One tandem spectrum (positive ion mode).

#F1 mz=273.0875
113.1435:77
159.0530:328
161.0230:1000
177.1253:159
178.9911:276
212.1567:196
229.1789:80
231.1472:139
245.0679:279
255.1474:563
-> Tentative composition C14H13N2O4+. Elutes at 7.1 min.
Annotated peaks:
- 245.0679 C13H11NO4+•
- 161.0230 C9H5O3+ (C5H8N2O lost)

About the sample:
Species: Homo sapiens
Acquired on: LTQ Orbitrap Velos
Treatment: pandemic H1N1 influenza virus (Cal04)
Strain: Calu-3
Time: 7 h
Material: cultured lung cells, lipid extract
Extract: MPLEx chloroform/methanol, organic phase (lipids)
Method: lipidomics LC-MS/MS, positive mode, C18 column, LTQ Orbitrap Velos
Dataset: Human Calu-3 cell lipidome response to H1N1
Keywords: omics, lipidomics, H7N9
